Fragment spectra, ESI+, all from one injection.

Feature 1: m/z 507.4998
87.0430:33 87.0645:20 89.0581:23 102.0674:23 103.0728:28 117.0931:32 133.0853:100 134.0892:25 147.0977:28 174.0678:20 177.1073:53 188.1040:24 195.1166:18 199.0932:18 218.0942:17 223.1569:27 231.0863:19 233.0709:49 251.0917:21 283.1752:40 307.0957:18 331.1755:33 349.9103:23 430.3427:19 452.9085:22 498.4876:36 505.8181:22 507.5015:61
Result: Fragments with one fitting formula: 89.0581 C4H9O2+, 87.0430 C4H7O2+. Commonly read as 89.0581 (polyethylene glycol unit), though other structures fit. RT 258 s.

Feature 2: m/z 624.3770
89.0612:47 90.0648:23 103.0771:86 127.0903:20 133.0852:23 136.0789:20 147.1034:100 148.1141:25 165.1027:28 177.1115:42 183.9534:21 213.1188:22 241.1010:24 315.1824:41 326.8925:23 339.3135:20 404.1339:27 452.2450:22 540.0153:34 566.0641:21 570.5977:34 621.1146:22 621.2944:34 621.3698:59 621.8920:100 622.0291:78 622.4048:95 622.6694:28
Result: Fragments with one fitting formula: 103.0771 C5H11O2+, 89.0612 C4H9O2+. Commonly read as 89.0612 (polyethylene glycol unit), though other structures fit. RT 272 s.

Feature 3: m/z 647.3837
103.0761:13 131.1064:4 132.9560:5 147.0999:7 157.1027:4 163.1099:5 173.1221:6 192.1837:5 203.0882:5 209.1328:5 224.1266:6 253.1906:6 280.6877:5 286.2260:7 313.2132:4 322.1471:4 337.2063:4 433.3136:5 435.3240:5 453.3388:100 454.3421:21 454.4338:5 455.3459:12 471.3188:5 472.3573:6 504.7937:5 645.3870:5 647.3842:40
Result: Likely CC1(C(=O)O)CCC2(C)CCC3(C)C(=CC(=O)C4C5(C)CCC(OC6OC(C(=O)O)C(O)C(O)C6O)C(C)(C)C5CCC43C)C2C1 or a close isomer (C36H54O10, [M+H]+). This scan alone may not settle the call. Confidence 0.70. RT 265 s.
Fragment ions: m/z 647.3842 C36H55O10+ precursor; m/z 471.3188 C22H47O10+; m/z 435.3240 C30H43O2+; m/z 313.2132 C21H29O2+; m/z 209.1328 C16H17+; m/z 157.1027 C12H13+; m/z 147.0999 C7H15O3+; m/z 131.1064 C7H15O2+; m/z 103.0761 C5H11O2+
Candidates for C36H54O10 [M+H]+, with the chance of each: CC1(C(=O)O)CCC2(C)CCC3(C)C(=CC(=O)C4C5(C)CCC(OC6OC(C(=O)O)C(O)C(O)C6O)C(C)(C)C5CCC43C)C2C1 0.70; CC1(C(=O)O)CCC2(C)CCC3(C)C(=CC(=O)C4C5(C)CCC(OC(=O)C(O)C(O)C(O)C(O)C=O)C(C)(C)C5CCC43C)C2C1 0.05; none of these 0.25

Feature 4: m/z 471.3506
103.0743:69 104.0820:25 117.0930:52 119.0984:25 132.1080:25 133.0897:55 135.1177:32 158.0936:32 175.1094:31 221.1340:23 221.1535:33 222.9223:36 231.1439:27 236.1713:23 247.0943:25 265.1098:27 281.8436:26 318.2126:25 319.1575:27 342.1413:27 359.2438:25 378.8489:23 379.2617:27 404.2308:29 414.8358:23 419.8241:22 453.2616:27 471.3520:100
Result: Tentative composition C30H47O4+. This scan alone may not settle the call. RT 266 s.

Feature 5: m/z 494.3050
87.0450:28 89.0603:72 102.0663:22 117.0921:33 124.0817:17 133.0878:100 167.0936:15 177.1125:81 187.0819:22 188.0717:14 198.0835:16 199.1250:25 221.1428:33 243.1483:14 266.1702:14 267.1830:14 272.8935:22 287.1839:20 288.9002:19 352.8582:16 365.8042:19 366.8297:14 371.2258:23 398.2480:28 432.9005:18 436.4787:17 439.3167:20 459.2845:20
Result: Fragments with one fitting formula: 89.0603 C4H9O2+, 87.0450 C4H7O2+. Commonly read as 89.0603 (polyethylene glycol unit), though other structures fit. RT 208 s.

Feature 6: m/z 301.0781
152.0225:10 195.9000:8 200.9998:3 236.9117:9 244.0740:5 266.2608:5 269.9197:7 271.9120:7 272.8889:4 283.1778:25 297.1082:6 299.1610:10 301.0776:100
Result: Tentative composition C18H15NaOP+. Another ion of the same compound would help confirm this. RT 270 s.

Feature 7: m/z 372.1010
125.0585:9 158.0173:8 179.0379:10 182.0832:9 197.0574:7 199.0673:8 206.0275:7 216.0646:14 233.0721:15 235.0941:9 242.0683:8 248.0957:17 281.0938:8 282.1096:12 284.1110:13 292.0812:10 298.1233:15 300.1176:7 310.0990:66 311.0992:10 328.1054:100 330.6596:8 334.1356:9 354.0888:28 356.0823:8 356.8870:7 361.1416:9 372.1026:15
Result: Precursor loses H2O to 354.0888. Formula candidates: C17H18F3NO3P+ (score 0.42, explains 89%). RT 198 s.

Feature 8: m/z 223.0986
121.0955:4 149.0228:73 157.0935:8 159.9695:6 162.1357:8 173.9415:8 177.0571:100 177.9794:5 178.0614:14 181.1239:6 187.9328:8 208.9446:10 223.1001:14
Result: The ion is C12H15O4+. This scan alone may not settle the call. RT 280 s.

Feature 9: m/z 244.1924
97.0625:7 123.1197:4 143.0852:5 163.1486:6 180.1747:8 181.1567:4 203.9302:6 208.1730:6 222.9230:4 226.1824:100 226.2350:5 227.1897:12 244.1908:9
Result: C13H26NO3+; most likely C13H25NO3 as [M+H]+. No structure assigned. This scan alone may not settle the call. Confidence 0.93. RT 245 s.
Fragment ions: m/z 244.1908 C13H26NO3+ precursor; m/z 226.1824 C13H24NO2+ (loss of H2O); m/z 180.1747 C12H22N+ (loss of CH2O2 + H2O); m/z 163.1486 C12H19+ (loss of CH7NO3)

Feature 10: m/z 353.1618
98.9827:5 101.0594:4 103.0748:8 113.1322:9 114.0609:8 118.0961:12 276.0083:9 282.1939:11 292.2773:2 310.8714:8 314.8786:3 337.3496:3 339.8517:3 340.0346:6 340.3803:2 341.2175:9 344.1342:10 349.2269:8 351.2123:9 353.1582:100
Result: Fragments with one fitting formula: 118.0961 C4H12N3O+, 113.1322 C8H17+. RT 276 s.

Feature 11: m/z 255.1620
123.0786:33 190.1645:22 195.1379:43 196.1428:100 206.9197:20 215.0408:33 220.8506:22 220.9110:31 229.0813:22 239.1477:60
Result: Tentative composition C14H23O4+. This scan alone may not settle the call. Some main peaks are unassigned, so the spectrum may be mixed. RT 269 s.

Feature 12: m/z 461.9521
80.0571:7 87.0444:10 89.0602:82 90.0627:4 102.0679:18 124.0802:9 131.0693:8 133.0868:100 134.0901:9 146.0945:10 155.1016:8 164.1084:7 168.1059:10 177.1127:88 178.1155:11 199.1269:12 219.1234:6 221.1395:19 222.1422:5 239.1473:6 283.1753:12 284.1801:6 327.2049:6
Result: Fragments with one fitting formula: 89.0602 C4H9O2+, 87.0444 C4H7O2+. Commonly read as 89.0602 (polyethylene glycol unit), though other structures fit. RT 225 s.

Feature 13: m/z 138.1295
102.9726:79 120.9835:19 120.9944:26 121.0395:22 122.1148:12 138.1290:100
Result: Tentative composition C9H16N+. This scan alone may not settle the call. Some main peaks are unassigned, so the spectrum may be mixed. RT 282 s.

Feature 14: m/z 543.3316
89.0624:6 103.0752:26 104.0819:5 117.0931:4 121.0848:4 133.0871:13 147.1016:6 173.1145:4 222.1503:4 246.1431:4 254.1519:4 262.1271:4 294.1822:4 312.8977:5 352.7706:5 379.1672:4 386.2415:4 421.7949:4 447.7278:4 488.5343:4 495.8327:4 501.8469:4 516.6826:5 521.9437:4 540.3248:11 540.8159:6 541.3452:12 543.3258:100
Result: Fragments with one fitting formula: 121.0848 C5H13O3+, 104.0819 C3H10N3O+. RT 282 s.

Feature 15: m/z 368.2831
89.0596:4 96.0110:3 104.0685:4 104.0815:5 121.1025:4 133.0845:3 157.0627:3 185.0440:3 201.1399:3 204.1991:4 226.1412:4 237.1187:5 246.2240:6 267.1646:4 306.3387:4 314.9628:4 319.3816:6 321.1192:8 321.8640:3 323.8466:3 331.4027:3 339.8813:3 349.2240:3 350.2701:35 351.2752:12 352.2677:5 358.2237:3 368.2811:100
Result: Tentative composition C21H38NO4+. This scan alone may not settle the call. Confidence 0.75. RT 282 s.
Fragment ions: m/z 368.2811 C21H38NO4+ precursor; m/z 350.2701 C21H36NO3+ (loss of H2O); m/z 246.2240 C17H28N+; m/z 121.1025 C9H13+

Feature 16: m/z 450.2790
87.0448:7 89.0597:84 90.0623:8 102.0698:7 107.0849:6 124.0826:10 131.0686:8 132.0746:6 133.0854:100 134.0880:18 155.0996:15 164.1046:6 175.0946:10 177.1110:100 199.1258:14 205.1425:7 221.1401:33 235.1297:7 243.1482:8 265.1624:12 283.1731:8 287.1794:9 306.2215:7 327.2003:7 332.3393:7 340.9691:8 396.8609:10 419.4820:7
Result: Fragments with one fitting formula: 89.0597 C4H9O2+, 87.0448 C4H7O2+. Commonly read as 89.0597 (polyethylene glycol unit), though other structures fit. RT 203 s.

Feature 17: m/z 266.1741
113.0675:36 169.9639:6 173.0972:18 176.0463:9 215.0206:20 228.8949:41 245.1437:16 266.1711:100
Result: The ion is C13H25NNaO3+. Another ion of the same compound would help confirm this. Some main peaks are unassigned, so the spectrum may be mixed. RT 245 s.

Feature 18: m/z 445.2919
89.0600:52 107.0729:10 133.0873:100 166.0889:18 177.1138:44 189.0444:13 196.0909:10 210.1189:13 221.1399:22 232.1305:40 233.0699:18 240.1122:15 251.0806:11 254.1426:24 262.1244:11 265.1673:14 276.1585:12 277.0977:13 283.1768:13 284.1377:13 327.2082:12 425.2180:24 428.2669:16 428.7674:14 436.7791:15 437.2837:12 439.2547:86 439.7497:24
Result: Precursor loses NH3 to 428.2669. Fragments with one fitting formula: 89.0600 C4H9O2+. Commonly read as 89.0600 (polyethylene glycol unit), though other structures fit. RT 199 s.

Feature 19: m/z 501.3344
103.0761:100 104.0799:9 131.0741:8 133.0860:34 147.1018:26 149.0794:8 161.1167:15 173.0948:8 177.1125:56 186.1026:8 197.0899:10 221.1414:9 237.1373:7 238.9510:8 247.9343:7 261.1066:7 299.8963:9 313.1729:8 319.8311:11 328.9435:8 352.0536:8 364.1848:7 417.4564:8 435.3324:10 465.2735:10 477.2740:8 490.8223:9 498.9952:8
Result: Formula candidates: C26H49N2O5S+ (score 0.15, explains 61%). RT 268 s.

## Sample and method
Organism: Homo sapiens
MS platform: maXis
Study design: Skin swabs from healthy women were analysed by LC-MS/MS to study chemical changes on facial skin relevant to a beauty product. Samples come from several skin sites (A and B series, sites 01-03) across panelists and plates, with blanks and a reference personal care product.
This injection: clinical group: healthy; material: facial skin swab; method: C18 reverse phase, ESI positive, maXis; extract: ethanol-water 1:1
Title: Shiseido skin samples
